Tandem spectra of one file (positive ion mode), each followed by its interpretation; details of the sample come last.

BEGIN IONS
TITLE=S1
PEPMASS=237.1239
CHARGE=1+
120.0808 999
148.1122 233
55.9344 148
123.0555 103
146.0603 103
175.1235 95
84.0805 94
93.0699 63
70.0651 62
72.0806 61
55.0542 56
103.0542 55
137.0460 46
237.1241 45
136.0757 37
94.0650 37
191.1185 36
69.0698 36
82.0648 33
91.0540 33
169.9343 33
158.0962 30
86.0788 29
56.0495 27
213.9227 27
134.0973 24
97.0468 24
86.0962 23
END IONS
C12H17N2O3+; most likely C12H16N2O3 as [M+H]+. No structure assigned. (p = 0.87). Retention 128 s.
Peaks: 55.0542 = C4H7+; 70.0651 = C4H8N+; 72.0806 = C4H10N+; 84.0805 = C5H10N+; 93.0699 = C7H9+; 103.0542 = C8H7+; 120.0808 = C8H10N+; 123.0555 = C6H7N2O+; 146.0603 = C9H8NO+ loss of C3H9NO2; 148.1122 = C10H14N+ loss of C2H3NO3; 175.1235 = C11H15N2+ loss of CH2O3; 237.1241 = C12H17N2O3+ (precursor)

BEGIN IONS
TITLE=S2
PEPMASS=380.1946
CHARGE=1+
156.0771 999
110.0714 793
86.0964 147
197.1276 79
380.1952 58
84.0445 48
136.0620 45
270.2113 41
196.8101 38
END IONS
Tentative composition C17H26N5O5+. (p = 0.84). Retention 129 s.
Peaks: 84.0445 = C4H6NO+; 86.0964 = C5H12N+; 110.0714 = C5H8N3+; 136.0620 = C5H6N5+; 156.0771 = C6H10N3O2+; 197.1276 = C10H17N2O2+; 380.1952 = C17H26N5O5+ (precursor)

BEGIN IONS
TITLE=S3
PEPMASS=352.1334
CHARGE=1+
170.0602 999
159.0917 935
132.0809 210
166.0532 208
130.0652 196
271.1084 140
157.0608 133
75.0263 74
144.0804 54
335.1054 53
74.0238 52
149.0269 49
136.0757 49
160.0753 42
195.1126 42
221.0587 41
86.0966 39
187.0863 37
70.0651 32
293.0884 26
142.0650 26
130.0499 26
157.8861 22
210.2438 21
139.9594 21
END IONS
[M+H]+ of C16H21N3O4S; a weak lead is CS(=O)CCC(NC(=O)C(N)Cc1c[nH]c2ccccc12)C(=O)O or something close to it. Class: Carboxylic acids and derivatives. (p = 0.60). Retention 131 s.
Possible structures for C16H21N3O4S [M+H]+ (probability): CS(=O)CCC(NC(=O)C(N)Cc1c[nH]c2ccccc12)C(=O)O (0.60); not listed (0.40)
Peaks: 74.0238 = C2H4NO2+; 75.0263 = C3H7S+; 130.0652 = C9H8N+; 132.0809 = C9H10N+; 136.0757 = C8H10NO+; 144.0804 = C10H10N+; 149.0269 = C5H9O3S+; 157.0608 = C6H9N2O3+; 159.0917 = C10H11N2+; 160.0753 = C10H10NO+; 166.0532 = C5H12NO3S+; 195.1126 = C10H15N2O2+; 271.1084 = C15H15N2O3+ loss of CH7NOS; 335.1054 = C16H19N2O4S+ loss of NH3

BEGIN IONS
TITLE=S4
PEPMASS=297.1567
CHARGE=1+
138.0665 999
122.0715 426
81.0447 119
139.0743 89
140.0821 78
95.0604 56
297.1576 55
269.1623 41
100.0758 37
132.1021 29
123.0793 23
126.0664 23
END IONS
Tentative formulas, best first: C13H21N4O4+ (score 0.56, explains 87%). If right, neutral C13H20N4O4, [M+H]+. Assuming C13H21N4O4+: peaks explained: 140.0821 C6H10N3O+, 138.0665 C6H8N3O+, 122.0715 C6H8N3+, 95.0604 C5H7N2+, 81.0447 C4H5N2+. Retention 132 s.

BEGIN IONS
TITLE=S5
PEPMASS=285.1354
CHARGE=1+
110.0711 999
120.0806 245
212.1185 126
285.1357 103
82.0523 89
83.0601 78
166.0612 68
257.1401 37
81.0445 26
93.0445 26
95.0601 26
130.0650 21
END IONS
[M+H]+ of C15H16N4O2; probably CYCLO(-HIS-PHE), O=C1NC(Cc2cnc[nH]2)C(=O)NC1Cc1ccccc1 or a near isomer. Class: Carboxylic acids and derivatives. (p = 0.71). Retention 133 s.
Possible structures (probability): CYCLO(-HIS-PHE), O=C1NC(Cc2cnc[nH]2)C(=O)NC1Cc1ccccc1 as [M+H]+ (0.71); Phe-his, NC(Cc1ccccc1)C(=O)NC(Cc1cnc[nH]1)C(=O)O as [M+H-H2O]+ (0.09); not listed (0.20)
Peaks: 83.0601 = C4H7N2+; 110.0711 = C5H8N3+; 120.0806 = C8H10N+; 166.0612 = C7H8N3O2+; 212.1185 = C13H14N3+ loss of C2H3NO2; 285.1357 = C15H17N4O2+ (precursor)

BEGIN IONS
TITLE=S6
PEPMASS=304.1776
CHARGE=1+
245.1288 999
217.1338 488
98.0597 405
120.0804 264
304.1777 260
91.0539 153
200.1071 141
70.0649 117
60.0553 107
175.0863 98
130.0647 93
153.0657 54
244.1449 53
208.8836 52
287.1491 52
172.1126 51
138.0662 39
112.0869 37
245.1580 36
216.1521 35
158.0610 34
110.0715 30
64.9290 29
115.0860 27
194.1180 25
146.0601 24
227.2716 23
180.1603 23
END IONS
[M+H]+ of C15H21N5O2; probably N=C(N)NCCCC1NC(=O)C(Cc2ccccc2)NC1=O or a near isomer. Class: Carboxylic acids and derivatives. (p = 0.73). Retention 133 s.
Possible structures for C15H21N5O2 [M+H]+ (probability): N=C(N)NCCCC1NC(=O)C(Cc2ccccc2)NC1=O (0.73); not listed (0.27)
Peaks: 70.0649 = C4H8N+; 91.0539 = C7H7+; 98.0597 = C5H8NO+; 120.0804 = C8H10N+; 130.0647 = C9H8N+; 153.0657 = C7H9N2O2+; 172.1126 = C12H14N+; 175.0863 = C10H11N2O+; 200.1071 = C13H14NO+; 217.1338 = C13H17N2O+ loss of C2H5N3O; 244.1449 = C14H18N3O+ loss of CH4N2O; 245.1288 = C14H17N2O2+ loss of CH5N3; 287.1491 = C15H19N4O2+ loss of NH3; 304.1777 = C15H22N5O2+ (precursor)

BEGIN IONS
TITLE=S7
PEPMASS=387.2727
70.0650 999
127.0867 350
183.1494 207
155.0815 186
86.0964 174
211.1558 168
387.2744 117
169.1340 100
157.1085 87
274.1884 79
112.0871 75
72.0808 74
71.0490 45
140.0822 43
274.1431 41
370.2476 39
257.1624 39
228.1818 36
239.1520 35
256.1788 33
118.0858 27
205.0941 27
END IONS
C17H35N6O4+; most likely C17H34N6O4 as [M+H]+. No structure assigned. Class: Polypeptides. This scan alone may not settle the call. (p = 0.87). Retention 134 s.
Possible structures for C17H34N6O4 [M+H]+ (probability): Arg-Val-Ile, CCC(C)C(NC(=O)C(NC(=O)C(N)CCCN=C(N)N)C(C)C)C(=O)O (0.13); Arg-Val-Leu, CC(C)CC(NC(=O)C(NC(=O)C(N)CCCN=C(N)N)C(C)C)C(=O)O (0.08); not listed (0.79)
Peaks: 70.0650 = C4H8N+; 71.0490 = C4H7O+; 72.0808 = C4H10N+; 86.0964 = C5H12N+; 112.0871 = C5H10N3+; 127.0867 = C6H11N2O+; 140.0822 = C6H10N3O+; 155.0815 = C7H11N2O2+; 157.1085 = C6H13N4O+; 169.1340 = C9H17N2O+; 183.1494 = C10H19N2O+; 211.1558 = C10H19N4O+; 274.1884 = C11H24N5O3+; 387.2744 = C17H35N6O4+ (precursor)

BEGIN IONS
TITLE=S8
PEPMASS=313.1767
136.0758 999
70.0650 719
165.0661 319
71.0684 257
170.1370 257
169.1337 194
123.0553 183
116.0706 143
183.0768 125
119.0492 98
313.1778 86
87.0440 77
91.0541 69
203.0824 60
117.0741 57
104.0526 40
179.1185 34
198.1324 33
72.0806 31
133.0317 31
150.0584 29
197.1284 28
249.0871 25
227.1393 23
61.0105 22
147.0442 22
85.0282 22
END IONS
Tentative composition C15H25N2O5+. Another ion of the same compound would help confirm this. (p = 0.50). Retention 134 s.
Peaks: 70.0650 = C4H8N+; 87.0440 = C4H7O2+; 91.0541 = C7H7+; 116.0706 = C5H10NO2+; 119.0492 = C8H7O+; 123.0553 = C6H7N2O+; 136.0758 = C8H10NO+; 165.0661 = C8H9N2O2+; 169.1337 = C9H17N2O+; 183.0768 = C8H11N2O3+; 313.1778 = C15H25N2O5+ (precursor)

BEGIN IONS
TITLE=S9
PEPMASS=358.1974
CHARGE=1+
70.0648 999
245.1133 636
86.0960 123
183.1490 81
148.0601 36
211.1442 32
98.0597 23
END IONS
[M+H]+ of C16H27N3O6; a weak lead is Ile-Pro-Glu, CCC(C)C(N)C(=O)N1CCCC1C(=O)NC(CCC(=O)O)C(=O)O or something close to it. (p = 0.53). Retention 135 s.
Possible structures for C16H27N3O6 [M+H]+ (probability): Ile-Pro-Glu, CCC(C)C(N)C(=O)N1CCCC1C(=O)NC(CCC(=O)O)C(=O)O (0.13); Leu-Pro-Glu, CC(C)CC(N)C(=O)N1CCCC1C(=O)NC(CCC(=O)O)C(=O)O (0.10); not listed (0.77)
Peaks: 70.0648 = C4H8N+; 86.0960 = C5H12N+; 183.1490 = C10H19N2O+; 245.1133 = C10H17N2O5+

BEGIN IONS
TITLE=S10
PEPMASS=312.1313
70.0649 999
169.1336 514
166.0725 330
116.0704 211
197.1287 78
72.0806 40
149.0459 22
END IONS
Tentative composition C12H18N5O5+. (p = 0.51). Retention 137 s.
Peaks: 70.0649 = C4H8N+; 72.0806 = C4H10N+; 116.0704 = C5H10NO2+; 166.0725 = C6H8N5O+; 169.1336 = C9H17N2O+; 197.1287 = C10H17N2O2+

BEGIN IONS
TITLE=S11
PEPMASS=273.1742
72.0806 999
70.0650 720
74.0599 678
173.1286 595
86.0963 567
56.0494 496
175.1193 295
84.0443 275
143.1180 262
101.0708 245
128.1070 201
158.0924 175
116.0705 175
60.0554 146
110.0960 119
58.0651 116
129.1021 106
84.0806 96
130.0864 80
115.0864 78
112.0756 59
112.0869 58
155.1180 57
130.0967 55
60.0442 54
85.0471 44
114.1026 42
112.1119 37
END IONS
Low-mass fragments fit 155.1180 C8H15N2O+, 143.1180 C7H15N2O+, 128.1070 C7H14NO+, 115.0864 C5H11N2O+, 112.0869 C5H10N3+, 112.0756 C6H10NO+, 110.0960 C7H12N+, 101.0708 C4H9N2O+, 86.0963 C5H12N+, 84.0806 C5H10N+, 84.0443 C4H6NO+, 74.0599 C3H8NO+, 72.0806 C4H10N+, 70.0650 C4H8N+, 60.0442 C2H6NO+, 58.0651 C3H8N+, 56.0494 C3H6N+. Retention 137 s.

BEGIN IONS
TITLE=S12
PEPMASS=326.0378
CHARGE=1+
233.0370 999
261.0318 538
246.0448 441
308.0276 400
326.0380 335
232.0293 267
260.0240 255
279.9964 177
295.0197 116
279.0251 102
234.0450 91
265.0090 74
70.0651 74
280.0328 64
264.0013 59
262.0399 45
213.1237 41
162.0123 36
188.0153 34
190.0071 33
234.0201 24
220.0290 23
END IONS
[M+H]+ of C11H11N5O3S2, probably Urothion, CSc1c(C(O)CO)sc2nc3nc(N)[nH]c(=O)c3nc12. Class: Pteridines and derivatives. (p = 0.76). Retention 138 s.
Possible structures for C11H11N5O3S2 [M+H]+ (probability): Urothion, CSc1c(C(O)CO)sc2nc3nc(N)[nH]c(=O)c3nc12 (0.76); not listed (0.24)
Peaks: 70.0651 = C4H8N+; 232.0293 = C9H6N5OS+ loss of C2H6O2S; 234.0450 = C9H8N5OS+ loss of C2H4O2S; 246.0448 = C10H8N5OS+ loss of CH4O2S; 260.0240 = C10H6N5O2S+ loss of CH6OS; 261.0318 = C10H7N5O2S+•; 262.0399 = C10H8N5O2S+ loss of CH4OS; 264.0013 = C9H6N5OS2+ from *c1sc2nc3nc(N)[nH]c(=O)c3nc2c1SC; 279.0251 = C10H9N5OS2+•; 279.9964 = C9H6N5O2S2+ loss of C2H6O; 280.0328 = C10H10N5OS2+ loss of CH2O2; 295.0197 = C10H9N5O2S2+•; 308.0276 = C11H10N5O2S2+ loss of H2O; 326.0380 = C11H12N5O3S2+ (precursor)

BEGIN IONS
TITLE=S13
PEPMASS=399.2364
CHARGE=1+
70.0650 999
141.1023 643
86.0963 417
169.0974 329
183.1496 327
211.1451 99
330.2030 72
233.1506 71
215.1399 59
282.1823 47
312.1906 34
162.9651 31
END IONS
C17H31N6O5+; most likely C17H30N6O5 as [M+H]+. No structure assigned. (p = 0.73). Retention 140 s.
Possible structures for C17H30N6O5 [M+H]+ (probability): CC(C)CC(NC(=O)C1CCCN1)C(=O)NC(CC(N)=O)C(=O)NCC(N)=O (in silico) (0.20); not listed (0.80)
Peaks: 70.0650 = C4H8N+; 86.0963 = C5H12N+; 141.1023 = C7H13N2O+; 169.0974 = C8H13N2O2+; 183.1496 = C10H19N2O+; 211.1451 = C11H19N2O2+; 215.1399 = C10H19N2O3+; 282.1823 = C14H24N3O3+; 330.2030 = C15H28N3O5+ loss of C2H3N3

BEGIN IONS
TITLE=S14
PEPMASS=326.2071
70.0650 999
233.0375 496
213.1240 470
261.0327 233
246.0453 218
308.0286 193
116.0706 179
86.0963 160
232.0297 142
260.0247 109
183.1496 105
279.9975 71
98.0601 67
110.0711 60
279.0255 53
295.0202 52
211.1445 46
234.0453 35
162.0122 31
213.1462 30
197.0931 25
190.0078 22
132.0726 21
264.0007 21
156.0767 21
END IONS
[M+H]+ of C16H27N3O4; a weak lead is Ile-Pro-Pro, CCC(C)C(N)C(=O)N1CCCC1C(=O)N1CCCC1C(=O)O or something close to it. Class: Polypeptides. (p = 0.51). Retention 140 s.
Possible structures for C16H27N3O4 [M+H]+ (probability): Ile-Pro-Pro, CCC(C)C(N)C(=O)N1CCCC1C(=O)N1CCCC1C(=O)O (0.27); Leu-Pro-Pro, CC(C)CC(N)C(=O)N1CCCC1C(=O)N1CCCC1C(=O)O (0.21); not listed (0.52)
Peaks: 70.0650 = C4H8N+; 86.0963 = C5H12N+; 98.0601 = C5H8NO+; 110.0711 = C5H8N3+; 116.0706 = C5H10NO2+; 183.1496 = C10H19N2O+; 211.1445 = C11H19N2O2+; 213.1240 = C10H17N2O3+

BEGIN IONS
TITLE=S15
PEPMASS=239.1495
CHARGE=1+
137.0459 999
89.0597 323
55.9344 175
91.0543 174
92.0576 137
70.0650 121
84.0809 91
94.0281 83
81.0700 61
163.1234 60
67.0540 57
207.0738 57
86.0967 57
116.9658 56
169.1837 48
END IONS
Low-mass fragments fit 163.1234 C10H15N2+, 137.0459 C5H5N4O+, 89.0597 C4H9O2+, 86.0967 C5H12N+, 84.0809 C5H10N+, 70.0650 C4H8N+. Retention 141 s.

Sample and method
Organism: Burkholderia
Mass spectrometer: Orbitrap ID-X
Run details: method: Orbitrap ID-X LC-MS/MS; extract: butanol; medium: M20
Data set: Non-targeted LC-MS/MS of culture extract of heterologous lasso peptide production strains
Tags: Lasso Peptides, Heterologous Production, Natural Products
